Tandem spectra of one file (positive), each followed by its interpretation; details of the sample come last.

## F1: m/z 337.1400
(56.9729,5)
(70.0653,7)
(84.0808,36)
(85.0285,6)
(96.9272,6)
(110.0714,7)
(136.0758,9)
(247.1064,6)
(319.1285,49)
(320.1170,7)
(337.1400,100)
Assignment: Neutral losses: H2O to 319.1285. Low-mass fragments fit 136.0758 C8H10NO+, 110.0714 C5H8N3+, 85.0285 C4H5O2+, 84.0808 C5H10N+, 70.0653 C4H8N+. Often a marker: 136.0758 (tyrosine immonium), 110.0714 (histidine immonium), 84.0808 (lysine or pipecolate immonium); isomers are possible. Candidate ion formulas, none certain: C14H23ClN4NaO2+ (78% of fragment height). RT = 0.5 min

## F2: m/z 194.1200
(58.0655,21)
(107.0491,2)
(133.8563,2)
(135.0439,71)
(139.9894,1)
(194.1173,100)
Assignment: Ion C11H16NO2+, likely [M+H]+ of C11H15NO2; structure open. (p = 0.87). RT = 1.6 min.
Assigned peaks: 58.0655 = C3H8N+ | 135.0439 = C8H7O2+ (C3H9N lost) | 194.1173 = C11H16NO2+ precursor
Structure candidates for C11H15NO2 [M+H]+, most likely first: Butyl 4-aminobenzoate, CCCCOC(=O)c1ccc(N)cc1: 0.35 | pentyl pyridine-4-carboxylate, CCCCCOC(=O)c1ccncc1: 0.04 | something else: 0.61

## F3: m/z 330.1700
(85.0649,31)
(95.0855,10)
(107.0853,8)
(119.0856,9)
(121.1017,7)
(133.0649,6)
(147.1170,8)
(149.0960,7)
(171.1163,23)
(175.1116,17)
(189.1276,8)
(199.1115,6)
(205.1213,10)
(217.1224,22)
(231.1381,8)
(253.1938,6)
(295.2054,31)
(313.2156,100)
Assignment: Low-mass fragments fit 171.1163 C13H15+, 149.0960 C10H13O+, 147.1170 C11H15+, 121.1017 C9H13+, 119.0856 C9H11+, 107.0853 C8H11+, 95.0855 C7H11+, 85.0649 C5H9O+. RT = 3.6 min

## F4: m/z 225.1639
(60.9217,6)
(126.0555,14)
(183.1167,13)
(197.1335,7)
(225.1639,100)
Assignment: Ion formula C17H21+; adduct and structure open. A better scan would help confirm this. RT = 5.8 min

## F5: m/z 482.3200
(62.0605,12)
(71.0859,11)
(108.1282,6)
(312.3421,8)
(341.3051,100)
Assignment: Low-mass fragments fit 71.0859 C5H11+, 62.0605 C2H8NO+. RT = 6.8 min

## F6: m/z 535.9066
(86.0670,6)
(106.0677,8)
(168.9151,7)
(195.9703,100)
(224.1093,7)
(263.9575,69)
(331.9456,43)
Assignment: Reads as inorganic or metal-containing ion. (p = 0.80). RT = 11.8 min

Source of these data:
Species: Rattus
Acquired on: Q Exactive
Preparation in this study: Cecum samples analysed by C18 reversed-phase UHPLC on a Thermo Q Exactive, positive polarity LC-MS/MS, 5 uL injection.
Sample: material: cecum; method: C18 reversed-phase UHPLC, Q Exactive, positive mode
Study: SEED - Rat Cecum
